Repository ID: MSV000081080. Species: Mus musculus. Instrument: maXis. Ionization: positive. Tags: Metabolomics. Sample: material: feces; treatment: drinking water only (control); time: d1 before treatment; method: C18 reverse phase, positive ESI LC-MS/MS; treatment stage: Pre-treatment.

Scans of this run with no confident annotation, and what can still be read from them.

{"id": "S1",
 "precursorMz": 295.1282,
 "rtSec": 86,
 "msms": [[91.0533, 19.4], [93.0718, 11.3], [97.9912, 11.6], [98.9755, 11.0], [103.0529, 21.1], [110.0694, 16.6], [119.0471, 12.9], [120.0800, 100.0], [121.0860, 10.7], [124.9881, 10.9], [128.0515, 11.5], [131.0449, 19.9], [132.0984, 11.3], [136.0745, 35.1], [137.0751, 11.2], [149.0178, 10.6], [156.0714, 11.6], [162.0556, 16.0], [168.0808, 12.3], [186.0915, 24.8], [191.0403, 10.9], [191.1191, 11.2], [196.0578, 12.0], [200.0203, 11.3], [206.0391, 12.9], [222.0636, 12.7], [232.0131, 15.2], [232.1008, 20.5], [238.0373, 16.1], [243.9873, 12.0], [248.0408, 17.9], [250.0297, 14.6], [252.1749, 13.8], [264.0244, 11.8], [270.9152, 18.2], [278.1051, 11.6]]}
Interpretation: C14H19N2O5+; most likely C14H18N2O5 as [M+H]+. No structure assigned.

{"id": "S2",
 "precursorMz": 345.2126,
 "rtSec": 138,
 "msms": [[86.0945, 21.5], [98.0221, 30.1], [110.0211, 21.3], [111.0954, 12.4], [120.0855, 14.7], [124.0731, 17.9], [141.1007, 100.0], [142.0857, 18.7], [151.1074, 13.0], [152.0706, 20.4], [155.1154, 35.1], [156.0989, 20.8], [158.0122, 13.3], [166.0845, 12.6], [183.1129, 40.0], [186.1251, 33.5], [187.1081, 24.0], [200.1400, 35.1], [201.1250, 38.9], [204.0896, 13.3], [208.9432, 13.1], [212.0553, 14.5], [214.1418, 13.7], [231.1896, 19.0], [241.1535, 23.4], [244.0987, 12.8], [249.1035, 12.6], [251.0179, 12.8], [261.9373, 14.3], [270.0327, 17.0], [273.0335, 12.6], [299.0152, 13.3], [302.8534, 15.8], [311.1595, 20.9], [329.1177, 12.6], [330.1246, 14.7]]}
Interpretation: Composition C15H29N4O5+; not identified further. A better scan would help confirm this.

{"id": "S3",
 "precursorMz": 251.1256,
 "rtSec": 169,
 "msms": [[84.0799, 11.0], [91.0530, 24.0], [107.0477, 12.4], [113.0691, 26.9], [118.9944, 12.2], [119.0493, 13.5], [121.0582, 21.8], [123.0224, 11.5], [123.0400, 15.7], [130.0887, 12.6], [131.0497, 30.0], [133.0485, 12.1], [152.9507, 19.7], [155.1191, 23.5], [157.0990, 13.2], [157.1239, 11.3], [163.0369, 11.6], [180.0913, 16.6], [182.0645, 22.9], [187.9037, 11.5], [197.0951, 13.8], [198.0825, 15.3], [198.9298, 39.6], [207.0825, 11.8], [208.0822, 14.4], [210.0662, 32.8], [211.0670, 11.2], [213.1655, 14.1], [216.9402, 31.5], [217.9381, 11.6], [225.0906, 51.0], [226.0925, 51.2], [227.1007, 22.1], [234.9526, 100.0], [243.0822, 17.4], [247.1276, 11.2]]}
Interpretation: Low-mass fragments fit 84.0799 C5H10N+. Formula: undetermined. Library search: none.

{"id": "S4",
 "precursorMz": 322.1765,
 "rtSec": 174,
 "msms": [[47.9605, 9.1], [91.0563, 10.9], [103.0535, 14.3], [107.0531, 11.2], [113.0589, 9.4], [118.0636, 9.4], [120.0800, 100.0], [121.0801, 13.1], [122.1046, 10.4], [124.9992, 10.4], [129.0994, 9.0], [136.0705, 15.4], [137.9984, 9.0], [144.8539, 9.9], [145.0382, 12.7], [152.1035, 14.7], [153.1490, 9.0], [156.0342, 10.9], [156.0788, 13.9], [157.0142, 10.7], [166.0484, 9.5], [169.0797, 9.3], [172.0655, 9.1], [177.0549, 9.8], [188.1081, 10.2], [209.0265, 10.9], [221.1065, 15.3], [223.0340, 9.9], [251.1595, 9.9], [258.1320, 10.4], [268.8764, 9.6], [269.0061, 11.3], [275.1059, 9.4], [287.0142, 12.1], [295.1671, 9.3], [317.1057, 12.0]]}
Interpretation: Ion formula probably C16H24N3O4+.

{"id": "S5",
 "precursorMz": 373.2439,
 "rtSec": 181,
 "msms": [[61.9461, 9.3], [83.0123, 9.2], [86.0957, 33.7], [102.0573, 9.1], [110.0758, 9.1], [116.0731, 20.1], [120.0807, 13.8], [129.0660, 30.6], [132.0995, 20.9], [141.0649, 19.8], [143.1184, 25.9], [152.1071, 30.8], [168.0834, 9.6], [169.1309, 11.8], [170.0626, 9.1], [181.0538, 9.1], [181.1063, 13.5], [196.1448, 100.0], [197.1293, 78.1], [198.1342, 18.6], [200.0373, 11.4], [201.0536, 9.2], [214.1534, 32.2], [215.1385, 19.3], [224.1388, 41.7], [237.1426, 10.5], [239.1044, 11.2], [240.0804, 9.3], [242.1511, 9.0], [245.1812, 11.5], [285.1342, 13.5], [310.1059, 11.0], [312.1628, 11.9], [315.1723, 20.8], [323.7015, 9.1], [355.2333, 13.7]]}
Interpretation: Ion formula probably C17H33N4O5+.
Assigned peaks: 355.2333: C17H31N4O4+ (H2O lost); 224.1388: C11H18N3O2+; 215.1385: C10H19N2O3+; 214.1534: C10H20N3O2+; 201.0536: C12H9O3+; 196.1448: C10H18N3O+; 181.1063: C7H17O5+; 152.1071: C9H14NO+; 143.1184: C7H15N2O+; 141.0649: C6H9N2O2+; 129.0660: C5H9N2O2+; 120.0807: C8H10N+; 86.0957: C5H12N+; 83.0123: C4H3O2+
Possible structures for C17H32N4O5 [M+H]+ (probability): Gln-Ile-Leu, CCC(C)C(NC(=O)C(N)CCC(N)=O)C(=O)NC(CC(C)C)C(=O)O: 7%; Gln-Ile-Ile, CCC(C)C(NC(=O)C(NC(=O)C(N)CCC(N)=O)C(C)CC)C(=O)O: 5%; Leu-Gln-Ile, CCC(C)C(NC(=O)C(CCC(N)=O)NC(=O)C(N)CC(C)C)C(=O)O: 3%; CCC(C)C(NC(=O)C(NC(=O)CNC(=O)C(C)N)C(C)CC)C(=O)O (in silico): 3%; not listed: 82%

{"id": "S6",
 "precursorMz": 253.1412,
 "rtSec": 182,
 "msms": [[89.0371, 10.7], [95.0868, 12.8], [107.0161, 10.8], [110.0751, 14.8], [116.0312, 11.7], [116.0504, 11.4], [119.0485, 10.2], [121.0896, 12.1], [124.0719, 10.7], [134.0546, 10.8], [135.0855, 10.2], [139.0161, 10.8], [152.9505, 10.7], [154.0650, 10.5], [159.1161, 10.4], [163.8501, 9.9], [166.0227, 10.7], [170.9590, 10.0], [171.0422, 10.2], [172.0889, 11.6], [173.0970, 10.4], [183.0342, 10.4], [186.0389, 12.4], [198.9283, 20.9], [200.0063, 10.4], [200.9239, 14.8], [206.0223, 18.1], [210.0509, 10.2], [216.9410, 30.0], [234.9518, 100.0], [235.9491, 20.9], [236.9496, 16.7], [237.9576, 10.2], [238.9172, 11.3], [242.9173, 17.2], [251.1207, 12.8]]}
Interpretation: Low-mass fragments fit 159.1161 C12H15+. Formula: undetermined. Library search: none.

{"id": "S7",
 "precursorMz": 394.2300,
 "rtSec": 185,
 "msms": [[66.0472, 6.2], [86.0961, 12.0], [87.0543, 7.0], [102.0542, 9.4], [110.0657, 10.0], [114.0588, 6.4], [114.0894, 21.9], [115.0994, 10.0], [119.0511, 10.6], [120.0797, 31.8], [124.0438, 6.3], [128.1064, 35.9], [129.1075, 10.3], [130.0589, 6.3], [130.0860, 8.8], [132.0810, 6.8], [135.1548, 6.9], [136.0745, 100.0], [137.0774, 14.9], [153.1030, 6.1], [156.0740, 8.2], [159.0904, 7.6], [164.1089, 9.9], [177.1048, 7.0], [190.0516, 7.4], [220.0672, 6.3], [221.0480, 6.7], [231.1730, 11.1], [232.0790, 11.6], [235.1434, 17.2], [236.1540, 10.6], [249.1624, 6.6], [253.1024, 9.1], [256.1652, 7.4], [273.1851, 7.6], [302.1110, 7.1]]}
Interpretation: Low-mass fragments fit 132.0810 C9H10N+, 120.0797 C8H10N+, 102.0542 C4H8NO2+, 87.0543 C3H7N2O+, 86.0961 C5H12N+. Often a marker: 120.0797 (phenylalanine immonium); isomers are possible. Formula: undetermined. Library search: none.

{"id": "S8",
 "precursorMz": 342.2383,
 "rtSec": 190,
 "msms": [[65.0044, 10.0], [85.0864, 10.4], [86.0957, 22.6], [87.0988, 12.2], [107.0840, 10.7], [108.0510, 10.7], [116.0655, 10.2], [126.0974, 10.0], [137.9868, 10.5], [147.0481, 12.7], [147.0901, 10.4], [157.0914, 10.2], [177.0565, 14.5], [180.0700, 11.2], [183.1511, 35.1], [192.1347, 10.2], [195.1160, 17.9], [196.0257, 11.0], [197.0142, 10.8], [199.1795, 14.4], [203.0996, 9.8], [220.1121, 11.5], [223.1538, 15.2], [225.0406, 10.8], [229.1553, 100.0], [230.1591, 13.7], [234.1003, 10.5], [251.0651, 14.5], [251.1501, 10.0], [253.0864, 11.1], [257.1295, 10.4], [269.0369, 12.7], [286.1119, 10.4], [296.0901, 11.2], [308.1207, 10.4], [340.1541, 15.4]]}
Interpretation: C17H32N3O4+; most likely C17H31N3O4 as [M+H]+. No structure assigned. Some main peaks are unassigned, so the spectrum may be mixed.

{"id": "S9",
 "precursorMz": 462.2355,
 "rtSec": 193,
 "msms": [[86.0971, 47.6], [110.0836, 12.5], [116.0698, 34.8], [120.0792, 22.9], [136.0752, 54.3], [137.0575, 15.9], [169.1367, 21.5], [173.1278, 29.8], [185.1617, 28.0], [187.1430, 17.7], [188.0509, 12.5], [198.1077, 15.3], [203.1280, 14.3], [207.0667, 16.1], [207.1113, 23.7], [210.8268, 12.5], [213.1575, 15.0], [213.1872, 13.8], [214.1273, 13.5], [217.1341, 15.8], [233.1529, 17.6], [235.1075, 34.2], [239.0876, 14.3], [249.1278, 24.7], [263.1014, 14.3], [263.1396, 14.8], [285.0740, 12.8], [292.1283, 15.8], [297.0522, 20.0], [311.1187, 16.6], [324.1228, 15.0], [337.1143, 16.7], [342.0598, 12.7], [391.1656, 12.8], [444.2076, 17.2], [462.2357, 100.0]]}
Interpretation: C25H33N3NaO4+; most likely C25H33N3O4 as [M+Na]+. No structure assigned. This ion alone may not settle the call.
Assigned peaks: 462.2357: C25H33N3NaO4+ precursor; 337.1143: C17H18N2NaO4+; 324.1228: C19H18NO4+; 292.1283: C14H18N3O4+; 263.1014: C13H15N2O4+; 249.1278: C18H17O+; 235.1075: C12H15N2O3+; 233.1529: C15H21O2+; 217.1341: C13H17N2O+; 213.1575: C9H22N2NaO2+; 207.1113: C11H15N2O2+; 207.0667: C14H9NO+•; 203.1280: C10H19O4+; 187.1430: C9H19N2O2+; 173.1278: C8H17N2O2+; 137.0575: C6H10NaO2+; 136.0752: C8H10NO+; 116.0698: C5H10NO2+; 86.0971: C5H12N+

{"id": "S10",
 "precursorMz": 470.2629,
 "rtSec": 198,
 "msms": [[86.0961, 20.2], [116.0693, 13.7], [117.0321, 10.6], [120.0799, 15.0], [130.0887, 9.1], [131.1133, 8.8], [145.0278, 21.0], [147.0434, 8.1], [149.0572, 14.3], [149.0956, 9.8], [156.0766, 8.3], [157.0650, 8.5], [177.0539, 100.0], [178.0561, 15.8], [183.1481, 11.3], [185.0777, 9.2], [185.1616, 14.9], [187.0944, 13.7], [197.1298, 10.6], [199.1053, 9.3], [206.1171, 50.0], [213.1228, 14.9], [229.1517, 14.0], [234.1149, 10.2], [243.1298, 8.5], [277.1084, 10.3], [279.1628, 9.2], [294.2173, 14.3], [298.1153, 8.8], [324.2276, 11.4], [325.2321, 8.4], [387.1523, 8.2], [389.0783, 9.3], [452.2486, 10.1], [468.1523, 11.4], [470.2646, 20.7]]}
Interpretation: Low-mass fragments fit 120.0799 C8H10N+, 86.0961 C5H12N+. Often a marker: 86.0961 (leucine or isoleucine immonium); isomers are possible. Formula: undetermined. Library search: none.

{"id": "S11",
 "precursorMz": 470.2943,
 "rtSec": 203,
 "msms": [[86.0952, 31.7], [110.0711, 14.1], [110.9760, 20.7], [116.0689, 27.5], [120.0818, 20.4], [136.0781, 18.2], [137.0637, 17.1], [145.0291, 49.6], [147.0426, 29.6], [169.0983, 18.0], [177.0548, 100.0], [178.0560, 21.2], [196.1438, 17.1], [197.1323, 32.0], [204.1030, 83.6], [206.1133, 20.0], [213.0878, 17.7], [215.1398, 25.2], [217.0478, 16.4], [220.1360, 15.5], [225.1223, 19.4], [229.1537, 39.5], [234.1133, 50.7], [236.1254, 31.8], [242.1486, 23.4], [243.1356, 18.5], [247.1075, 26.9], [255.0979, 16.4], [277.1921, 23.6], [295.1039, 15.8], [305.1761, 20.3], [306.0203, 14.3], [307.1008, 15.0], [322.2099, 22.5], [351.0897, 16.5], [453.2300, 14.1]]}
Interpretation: Ion formula probably C22H40N5O6+. A better scan would help confirm this.
Assigned peaks: 295.1039: C14H17NO6+•; 277.1921: C16H25N2O2+; 255.0979: C11H15N2O5+; 247.1075: C13H15N2O3+; 243.1356: C14H17N3O+•; 242.1486: C11H20N3O3+; 234.1133: C13H16NO3+; 229.1537: C11H21N2O3+; 225.1223: C11H17N2O3+; 217.0478: C10H7N3O3+•; 206.1133: C7H16N3O4+; 197.1323: C15H17+; 196.1438: C10H18N3O+; 177.0548: C10H9O3+; 147.0426: C7H5N3O+•; 145.0291: C9H5O2+; 110.0711: C5H8N3+

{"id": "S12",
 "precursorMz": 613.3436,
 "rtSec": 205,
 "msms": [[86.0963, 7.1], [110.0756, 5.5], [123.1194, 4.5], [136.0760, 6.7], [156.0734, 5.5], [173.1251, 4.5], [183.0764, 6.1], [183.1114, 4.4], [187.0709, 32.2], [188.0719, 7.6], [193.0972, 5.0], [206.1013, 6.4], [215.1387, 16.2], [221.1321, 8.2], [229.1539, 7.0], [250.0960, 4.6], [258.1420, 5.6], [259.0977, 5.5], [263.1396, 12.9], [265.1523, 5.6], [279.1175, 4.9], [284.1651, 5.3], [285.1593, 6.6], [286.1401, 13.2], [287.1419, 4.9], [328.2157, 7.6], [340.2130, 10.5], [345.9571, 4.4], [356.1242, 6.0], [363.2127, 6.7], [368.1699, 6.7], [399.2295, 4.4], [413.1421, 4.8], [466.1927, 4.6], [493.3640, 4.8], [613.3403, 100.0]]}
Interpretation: Low-mass fragments fit 136.0760 C8H10NO+, 86.0963 C5H12N+. Often a marker: 136.0760 (tyrosine immonium), 86.0963 (leucine or isoleucine immonium); isomers are possible. Formula: undetermined. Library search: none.

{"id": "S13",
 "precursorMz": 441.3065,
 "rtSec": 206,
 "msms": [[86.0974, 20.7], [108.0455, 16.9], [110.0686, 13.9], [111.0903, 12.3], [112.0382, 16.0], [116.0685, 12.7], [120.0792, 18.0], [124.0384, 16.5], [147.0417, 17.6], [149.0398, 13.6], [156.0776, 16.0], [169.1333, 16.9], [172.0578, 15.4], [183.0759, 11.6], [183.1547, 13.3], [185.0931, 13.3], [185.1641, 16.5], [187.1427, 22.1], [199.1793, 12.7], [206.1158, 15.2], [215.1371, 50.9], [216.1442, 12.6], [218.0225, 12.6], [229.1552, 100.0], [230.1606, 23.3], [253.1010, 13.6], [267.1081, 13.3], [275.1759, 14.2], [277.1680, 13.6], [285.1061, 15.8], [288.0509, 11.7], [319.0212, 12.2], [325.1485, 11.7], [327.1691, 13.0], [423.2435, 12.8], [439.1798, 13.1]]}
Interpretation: Low-mass fragments fit 169.1333 C9H17N2O+, 112.0382 C5H6NO2+. Formula: undetermined. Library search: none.

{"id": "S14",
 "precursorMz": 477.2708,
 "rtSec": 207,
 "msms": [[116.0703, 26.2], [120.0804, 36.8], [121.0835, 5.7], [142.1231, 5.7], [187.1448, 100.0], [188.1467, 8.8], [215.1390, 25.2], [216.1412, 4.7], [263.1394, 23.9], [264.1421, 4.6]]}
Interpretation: C24H37N4O6+; most likely C24H36N4O6 as [M+H]+. No structure assigned. Likely class: Polypeptides.
Assigned peaks: 263.1394: C14H19N2O3+; 215.1390: C10H19N2O3+; 142.1231: C8H16NO+; 120.0804: C8H10N+; 116.0703: C5H10NO2+
Possible structures for C24H36N4O6 [M+H]+ (probability): CCC(C)C(NC(=O)C(N)C(C)O)C(=O)NC(Cc1ccccc1)C(=O)N1CCCC1C(=O)O (in silico): 13%; CC(C)CC(NC(=O)C(N)C(C)O)C(=O)NC(Cc1ccccc1)C(=O)N1CCCC1C(=O)O (in silico): 8%; not listed: 79%

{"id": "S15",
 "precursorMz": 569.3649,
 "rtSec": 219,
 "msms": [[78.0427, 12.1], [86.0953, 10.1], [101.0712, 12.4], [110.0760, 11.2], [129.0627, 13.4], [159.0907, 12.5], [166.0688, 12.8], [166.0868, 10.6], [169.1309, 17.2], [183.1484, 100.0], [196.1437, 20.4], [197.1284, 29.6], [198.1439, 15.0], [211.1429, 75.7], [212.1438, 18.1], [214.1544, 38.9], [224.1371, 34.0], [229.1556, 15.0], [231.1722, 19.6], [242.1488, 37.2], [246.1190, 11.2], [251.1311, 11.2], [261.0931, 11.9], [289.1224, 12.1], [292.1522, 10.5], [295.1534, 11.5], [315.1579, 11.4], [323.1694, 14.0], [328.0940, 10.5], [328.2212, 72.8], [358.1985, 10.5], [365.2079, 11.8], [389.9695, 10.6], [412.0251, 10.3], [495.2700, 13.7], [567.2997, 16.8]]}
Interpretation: Ion formula probably C27H49N6O7+.
Assigned peaks: 495.2700: C23H37N5O7+•; 365.2079: C19H29N2O5+; 323.1694: C15H23N4O4+; 289.1224: C20H17O2+; 261.0931: C7H13N6O5+; 251.1311: C17H17NO+•; 246.1190: C8H16N5O4+; 242.1488: C11H20N3O3+; 231.1722: C14H21N3+•; 229.1556: C14H19N3+•; 214.1544: C10H20N3O2+; 211.1429: C11H19N2O2+; 197.1284: C10H17N2O2+; 196.1437: C10H18N3O+; 183.1484: C10H19N2O+; 166.0868: C9H12NO2+; 159.0907: C10H11N2+; 101.0712: C4H9N2O+; 86.0953: C5H12N+
Possible structures for C27H48N6O7 [M+H]+ (probability): CCC(C)C(NC(=O)C(C)NC(=O)C(NC(=O)C1CCCN1)C(C)CC)C(=O)NC(C(=O)NCC(=O)O)C(C)C: 8%; CC(C)CC(NC(=O)C1CCCN1C(=O)C(CC(C)C)NC(=O)C(N)CCC(N)=O)C(=O)NC(C(=O)O)C(C)C (in silico): 4%; not listed: 88%

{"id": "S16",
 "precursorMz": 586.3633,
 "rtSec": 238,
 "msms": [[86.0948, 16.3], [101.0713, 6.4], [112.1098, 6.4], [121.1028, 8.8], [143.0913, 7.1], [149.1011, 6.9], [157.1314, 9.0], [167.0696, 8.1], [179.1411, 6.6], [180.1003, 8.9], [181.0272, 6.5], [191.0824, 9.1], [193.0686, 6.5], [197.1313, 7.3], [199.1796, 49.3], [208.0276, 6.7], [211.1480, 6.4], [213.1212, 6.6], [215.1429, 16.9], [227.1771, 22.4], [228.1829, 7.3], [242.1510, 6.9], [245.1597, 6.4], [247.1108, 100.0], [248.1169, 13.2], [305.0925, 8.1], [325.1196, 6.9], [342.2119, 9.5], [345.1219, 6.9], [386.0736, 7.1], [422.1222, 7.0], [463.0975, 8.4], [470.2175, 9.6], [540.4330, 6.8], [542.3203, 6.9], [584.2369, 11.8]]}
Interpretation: Ion formula probably C28H52N5O6S+.
Assigned peaks: 345.1219: C13H21N4O5S+; 342.2119: C15H28N5O4+; 245.1597: C10H21N4O3+; 215.1429: C15H19O+; 211.1480: C16H19+; 199.1796: C11H23N2O+; 197.1313: C15H17+; 193.0686: C11H13OS+; 167.0696: C9H11O3+; 101.0713: C4H9N2O+
